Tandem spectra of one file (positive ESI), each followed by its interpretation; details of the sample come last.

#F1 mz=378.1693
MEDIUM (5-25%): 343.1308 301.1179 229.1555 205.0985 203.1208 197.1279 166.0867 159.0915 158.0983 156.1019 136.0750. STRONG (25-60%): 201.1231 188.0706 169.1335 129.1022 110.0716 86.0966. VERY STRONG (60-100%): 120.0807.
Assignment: Low-mass fragments fit 169.1335 C9H17N2O+, 166.0867 C9H12NO2+, 159.0915 C10H11N2+, 156.1019 C8H14NO2+, 129.1022 C6H13N2O+, 120.0807 C8H10N+, 110.0716 C5H8N3+, 86.0966 C5H12N+. No formula scored well. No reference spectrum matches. Eluted at 3.7 min.

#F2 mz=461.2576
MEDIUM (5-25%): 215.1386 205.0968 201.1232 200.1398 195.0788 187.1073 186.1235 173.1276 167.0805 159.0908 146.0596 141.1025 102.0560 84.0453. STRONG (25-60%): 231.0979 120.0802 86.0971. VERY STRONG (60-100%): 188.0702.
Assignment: Low-mass fragments fit 141.1025 C7H13N2O+, 86.0971 C5H12N+. No formula scored well. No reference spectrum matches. Eluted at 3.7 min.

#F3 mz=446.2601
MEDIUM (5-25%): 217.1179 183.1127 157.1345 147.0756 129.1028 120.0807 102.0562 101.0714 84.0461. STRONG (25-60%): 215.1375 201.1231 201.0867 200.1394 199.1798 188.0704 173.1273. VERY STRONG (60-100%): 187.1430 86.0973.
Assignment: Likely formula C19H35N5O7 ([M+H]+, ion C19H36N5O7+). This scan alone may not settle the call. Eluted at 3.7 min.
Candidates for C19H35N5O7 [M+H]+, with the chance of each: CC(C)CC(NC(=O)C(NC(=O)C(NC(=O)C(N)CC(N)=O)C(C)O)C(C)C)C(=O)O (in silico), p=0.07; CCC(C)C(NC(=O)C(NC(=O)C(NC(=O)C(N)CC(N)=O)C(C)O)C(C)C)C(=O)O (in silico), p=0.04; none of these, p=0.89

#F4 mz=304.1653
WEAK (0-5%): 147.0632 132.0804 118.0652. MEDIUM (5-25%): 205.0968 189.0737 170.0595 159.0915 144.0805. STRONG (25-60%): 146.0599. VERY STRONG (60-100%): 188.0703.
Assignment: Tentatively Val-trp, CC(C)C(N)C(=O)NC(Cc1c[nH]c2ccccc12)C(=O)O or a related isomer (C16H21N3O3, [M+H]+). Eluted at 3.8 min.
Candidates for C16H21N3O3 [M+H]+, with the chance of each: Val-trp, CC(C)C(N)C(=O)NC(Cc1c[nH]c2ccccc12)C(=O)O, p=0.63; 2-(2-aminopentanoylamino)-3-(1H-indol-3-yl)propanoic acid, CCCC(N)C(=O)NC(Cc1c[nH]c2ccccc12)C(=O)O, p=0.07; tryptophylvaline, CC(C)C(NC(=O)C(N)Cc1c[nH]c2ccccc12)C(=O)O, p=0.04; none of these, p=0.26

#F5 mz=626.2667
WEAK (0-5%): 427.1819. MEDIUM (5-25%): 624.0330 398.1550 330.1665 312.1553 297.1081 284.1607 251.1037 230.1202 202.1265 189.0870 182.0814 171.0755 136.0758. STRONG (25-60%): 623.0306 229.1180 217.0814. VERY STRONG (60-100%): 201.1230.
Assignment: Tentatively CC(C)CC(NC(=O)C(N)CC(=O)O)C(=O)NC(C(=O)NC(CC(=O)O)C(=O)NC(Cc1ccc(O)cc1)C(=O)O)C(C)O or a related isomer (C27H39N5O12, [M+H]+). Likely class: Polypeptides. Eluted at 3.8 min.
Candidates for C27H39N5O12 [M+H]+, with the chance of each: CC(C)CC(NC(=O)C(N)CC(=O)O)C(=O)NC(C(=O)NC(CC(=O)O)C(=O)NC(Cc1ccc(O)cc1)C(=O)O)C(C)O, p=0.56; none of these, p=0.44

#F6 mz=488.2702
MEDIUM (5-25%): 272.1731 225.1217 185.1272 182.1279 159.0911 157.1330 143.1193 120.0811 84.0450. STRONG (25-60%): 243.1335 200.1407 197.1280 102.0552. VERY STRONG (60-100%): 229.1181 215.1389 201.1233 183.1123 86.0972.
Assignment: Fragment formulas: 229.1181 C10H17N2O4+, 215.1389 C10H19N2O3+, 201.1233 C9H17N2O3+, 86.0972 C5H12N+. Best ion formula, uncertain: C21H38N5O8+. Eluted at 3.8 min.

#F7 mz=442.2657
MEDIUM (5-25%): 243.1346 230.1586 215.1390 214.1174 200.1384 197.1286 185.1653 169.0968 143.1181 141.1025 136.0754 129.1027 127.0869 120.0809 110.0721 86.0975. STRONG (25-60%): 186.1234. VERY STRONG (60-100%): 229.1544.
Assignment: Likely formula C20H35N5O6 ([M+H]+, ion C20H36N5O6+). Eluted at 3.8 min.
Candidates for C20H35N5O6 [M+H]+, with the chance of each: CCC(C)C(NC(=O)C1CCCN1C(=O)C(NC(=O)C(N)CC(N)=O)C(C)C)C(=O)O (in silico), p=0.11; CC(C)CC(NC(=O)C1CCCN1C(=O)C(NC(=O)C(N)CC(N)=O)C(C)C)C(=O)O (in silico), p=0.07; none of these, p=0.82

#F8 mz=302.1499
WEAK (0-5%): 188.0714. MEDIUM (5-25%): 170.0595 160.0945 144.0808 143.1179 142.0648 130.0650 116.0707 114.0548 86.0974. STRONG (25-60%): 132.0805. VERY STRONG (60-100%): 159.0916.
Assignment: [M+H]+ of C16H19N3O3; probably trp-pro, NC(Cc1c[nH]c2ccccc12)C(=O)N1CCCC1C(=O)O or a near isomer. Likely class: Carboxylic acids and derivatives. Eluted at 3.8 min.
Candidates for C16H19N3O3 [M+H]+, with the chance of each: trp-pro, NC(Cc1c[nH]c2ccccc12)C(=O)N1CCCC1C(=O)O, p=0.83; none of these, p=0.17

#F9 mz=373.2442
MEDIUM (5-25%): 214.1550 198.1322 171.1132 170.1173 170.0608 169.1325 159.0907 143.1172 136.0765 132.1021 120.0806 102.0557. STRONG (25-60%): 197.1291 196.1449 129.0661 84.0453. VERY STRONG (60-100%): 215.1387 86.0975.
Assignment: Likely formula C17H32N4O5 ([M+H]+, ion C17H33N4O5+). Eluted at 3.8 min.

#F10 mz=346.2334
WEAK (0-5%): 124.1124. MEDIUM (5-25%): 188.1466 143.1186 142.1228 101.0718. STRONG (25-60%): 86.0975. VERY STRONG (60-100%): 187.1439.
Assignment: Peaks explained: 187.1439 C9H19N2O2+, 142.1228 C8H16NO+, 101.0718 C4H9N2O+, 86.0975 C5H12N+. Tentatively Thr-Leu-Ile, CCC(C)C(NC(=O)C(CC(C)C)NC(=O)C(N)C(C)O)C(=O)O or a related isomer (C16H31N3O5, [M+H]+). Likely class: Polypeptides. Eluted at 3.8 min.
Candidates for C16H31N3O5 [M+H]+, with the chance of each: Thr-Ile-Leu, CCC(C)C(NC(=O)C(N)C(C)O)C(=O)NC(CC(C)C)C(=O)O, p=0.10; Thr-Ile-Ile, CCC(C)C(NC(=O)C(NC(=O)C(N)C(C)O)C(C)CC)C(=O)O, p=0.08; Thr-Leu-Ile, CCC(C)C(NC(=O)C(CC(C)C)NC(=O)C(N)C(C)O)C(=O)O, p=0.05; Thr-Leu-Leu, CC(C)CC(NC(=O)C(CC(C)C)NC(=O)C(N)C(C)O)C(=O)O, p=0.04; none of these, p=0.73

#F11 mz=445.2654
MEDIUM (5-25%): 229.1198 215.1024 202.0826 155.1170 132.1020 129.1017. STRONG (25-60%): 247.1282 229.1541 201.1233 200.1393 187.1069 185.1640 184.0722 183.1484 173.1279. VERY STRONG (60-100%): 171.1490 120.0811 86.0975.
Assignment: Likely formula C20H36N4O7 ([M+H]+, ion C20H37N4O7+). This scan alone may not settle the call. Eluted at 3.9 min.

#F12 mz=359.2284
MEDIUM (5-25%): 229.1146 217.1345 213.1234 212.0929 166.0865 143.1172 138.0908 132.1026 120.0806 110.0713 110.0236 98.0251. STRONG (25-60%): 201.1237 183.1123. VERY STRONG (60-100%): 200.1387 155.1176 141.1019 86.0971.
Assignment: Tentatively Asn-Leu-Ile, CCC(C)C(NC(=O)C(CC(C)C)NC(=O)C(N)CC(N)=O)C(=O)O or a related isomer (C16H30N4O5, [M+H]+). Eluted at 3.9 min.

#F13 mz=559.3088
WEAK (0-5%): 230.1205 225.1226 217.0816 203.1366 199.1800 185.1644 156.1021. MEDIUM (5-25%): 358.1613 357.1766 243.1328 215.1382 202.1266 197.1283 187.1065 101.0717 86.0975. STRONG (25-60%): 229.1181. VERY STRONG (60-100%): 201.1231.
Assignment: Best ion formula, uncertain: C24H43N6O9+. Eluted at 3.9 min.

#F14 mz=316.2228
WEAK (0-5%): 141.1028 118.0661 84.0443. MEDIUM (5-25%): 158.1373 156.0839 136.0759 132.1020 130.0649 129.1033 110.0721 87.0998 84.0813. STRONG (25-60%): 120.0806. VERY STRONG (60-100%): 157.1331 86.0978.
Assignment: Likely formula C15H29N3O4 ([M+H]+, ion C15H30N3O4+). Eluted at 3.9 min.
Candidates for C15H29N3O4 [M+H]+, with the chance of each: Ala-Ile-Ile, CCC(C)C(NC(=O)C(NC(=O)C(C)N)C(C)CC)C(=O)O, p=0.08; Ala-Ile-Leu, CCC(C)C(NC(=O)C(C)N)C(=O)NC(CC(C)C)C(=O)O, p=0.06; Ala-Leu-Ile, CCC(C)C(NC(=O)C(CC(C)C)NC(=O)C(C)N)C(=O)O, p=0.05; Ala-Leu-Leu, CC(C)CC(NC(=O)C(CC(C)C)NC(=O)C(C)N)C(=O)O, p=0.03; none of these, p=0.78

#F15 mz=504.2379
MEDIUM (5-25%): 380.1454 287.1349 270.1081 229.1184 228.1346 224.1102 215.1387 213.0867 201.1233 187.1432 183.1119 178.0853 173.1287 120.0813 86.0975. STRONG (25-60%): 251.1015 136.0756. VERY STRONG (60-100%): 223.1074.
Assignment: Low-mass fragments fit 173.1287 C8H17N2O2+, 136.0756 C8H10NO+, 120.0813 C8H10N+. No formula scored well. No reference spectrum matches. Eluted at 3.9 min.

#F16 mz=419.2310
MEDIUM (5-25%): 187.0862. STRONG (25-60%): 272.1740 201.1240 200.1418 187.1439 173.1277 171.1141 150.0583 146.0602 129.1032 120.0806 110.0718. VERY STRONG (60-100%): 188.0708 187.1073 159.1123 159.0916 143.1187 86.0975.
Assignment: Best ion formula, uncertain: C18H35N4O5S+. This scan alone may not settle the call. Eluted at 3.9 min.
Candidates for C18H34N4O5S [M+H]+, with the chance of each: CSCCC(NC(=O)C(C)N)C(=O)NC(C(=O)NC(C(=O)O)C(C)C)C(C)C (in silico), p=0.10; none of these, p=0.90

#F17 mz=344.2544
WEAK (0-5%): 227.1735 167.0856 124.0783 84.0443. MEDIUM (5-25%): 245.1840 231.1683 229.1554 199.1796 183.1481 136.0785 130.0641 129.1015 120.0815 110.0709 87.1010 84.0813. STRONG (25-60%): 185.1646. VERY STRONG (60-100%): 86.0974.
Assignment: Likely formula C17H33N3O4 ([M+H]+, ion C17H34N3O4+). This scan alone may not settle the call. Eluted at 4.0 min.

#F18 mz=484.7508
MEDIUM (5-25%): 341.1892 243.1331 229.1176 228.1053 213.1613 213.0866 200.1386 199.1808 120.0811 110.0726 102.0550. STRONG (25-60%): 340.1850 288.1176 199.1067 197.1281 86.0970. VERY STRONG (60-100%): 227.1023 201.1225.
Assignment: Low-mass fragments fit 120.0811 C8H10N+, 102.0550 C4H8NO2+, 86.0970 C5H12N+. No formula scored well. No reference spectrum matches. Eluted at 4.0 min.

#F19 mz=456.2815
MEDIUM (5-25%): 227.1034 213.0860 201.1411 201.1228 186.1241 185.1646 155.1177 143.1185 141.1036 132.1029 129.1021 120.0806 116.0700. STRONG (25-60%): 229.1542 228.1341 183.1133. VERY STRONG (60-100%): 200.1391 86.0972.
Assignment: Likely formula C21H37N5O6 ([M+H]+, ion C21H38N5O6+). This scan alone may not settle the call. Eluted at 4.0 min.

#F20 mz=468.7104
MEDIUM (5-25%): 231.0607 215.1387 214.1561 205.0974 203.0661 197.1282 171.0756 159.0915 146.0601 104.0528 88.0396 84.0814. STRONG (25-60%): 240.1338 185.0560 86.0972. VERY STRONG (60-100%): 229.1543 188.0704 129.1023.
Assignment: Low-mass fragments fit 159.0915 C10H11N2+, 129.1023 C6H13N2O+, 88.0396 C3H6NO2+, 84.0814 C5H10N+. No formula scored well. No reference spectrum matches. Eluted at 4.1 min.

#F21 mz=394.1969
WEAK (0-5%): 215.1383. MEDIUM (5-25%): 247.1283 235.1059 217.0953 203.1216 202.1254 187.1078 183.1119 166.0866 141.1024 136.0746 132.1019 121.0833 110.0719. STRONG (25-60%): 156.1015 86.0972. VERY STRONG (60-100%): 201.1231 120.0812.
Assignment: Tentatively Leu-Asp-Phe, CC(C)CC(N)C(=O)NC(CC(=O)O)C(=O)NC(Cc1ccccc1)C(=O)O or a related isomer (C19H27N3O6, [M+H]+). Eluted at 4.1 min.

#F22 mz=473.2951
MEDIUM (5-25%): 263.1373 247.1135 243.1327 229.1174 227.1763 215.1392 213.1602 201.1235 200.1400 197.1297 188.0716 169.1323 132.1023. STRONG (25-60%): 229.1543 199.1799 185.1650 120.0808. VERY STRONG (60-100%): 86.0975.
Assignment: Likely formula C22H40N4O7 ([M+H]+, ion C22H41N4O7+). This scan alone may not settle the call. Eluted at 4.2 min.

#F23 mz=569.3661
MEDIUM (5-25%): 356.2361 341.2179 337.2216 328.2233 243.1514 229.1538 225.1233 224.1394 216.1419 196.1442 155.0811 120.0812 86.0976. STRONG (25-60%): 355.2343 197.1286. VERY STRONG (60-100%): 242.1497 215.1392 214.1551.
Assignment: Likely formula C27H48N6O7 ([M+H]+, ion C27H49N6O7+). Eluted at 4.2 min.

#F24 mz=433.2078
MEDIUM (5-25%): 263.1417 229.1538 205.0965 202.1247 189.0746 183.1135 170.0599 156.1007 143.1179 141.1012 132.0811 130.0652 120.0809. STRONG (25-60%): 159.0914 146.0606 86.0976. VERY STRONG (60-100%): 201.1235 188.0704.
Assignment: Likely formula C21H28N4O6 ([M+H]+, ion C21H29N4O6+). Eluted at 4.2 min.
Candidates for C21H28N4O6 [M+H]+, with the chance of each: CC(C)CC(NC(=O)C(N)CC(=O)O)C(=O)NC(Cc1c[nH]c2ccccc12)C(=O)O, p=0.21; CCC(C)C(NC(=O)C(N)CC(=O)O)C(=O)NC(Cc1c[nH]c2ccccc12)C(=O)O, p=0.09; none of these, p=0.70

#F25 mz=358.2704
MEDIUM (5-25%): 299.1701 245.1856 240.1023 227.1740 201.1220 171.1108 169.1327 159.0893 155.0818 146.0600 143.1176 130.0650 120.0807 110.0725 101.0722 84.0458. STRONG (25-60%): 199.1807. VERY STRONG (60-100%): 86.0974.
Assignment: Tentatively Leu-Leu-Ile, CCC(C)C(NC(=O)C(CC(C)C)NC(=O)C(N)CC(C)C)C(=O)O or a related isomer (C18H35N3O4, [M+H]+). This scan alone may not settle the call. Eluted at 4.2 min.
Candidates for C18H35N3O4 [M+H]+, with the chance of each: Leu-leu-leu, CC(C)CC(N)C(=O)NC(CC(C)C)C(=O)NC(CC(C)C)C(=O)O, p=0.12; Leu-Leu-Ile, CCC(C)C(NC(=O)C(CC(C)C)NC(=O)C(N)CC(C)C)C(=O)O, p=0.03; Ile-Ile-Ile, CCC(C)C(N)C(=O)NC(C(=O)NC(C(=O)O)C(C)CC)C(C)CC, p=0.03; none of these, p=0.82

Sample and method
Source: Kyphosus vaigiensis
Acquired on: maXis
Preparation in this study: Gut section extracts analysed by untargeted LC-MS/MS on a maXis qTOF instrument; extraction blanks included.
Treatment: Sargassum diet
Setting: farmed
Material: gut (foregut or midgut)
Data set: Kyphosid gut samples from Kona monodiet trials Feb 2020
Keywords: fish, seaweed, digestion, metabolomics
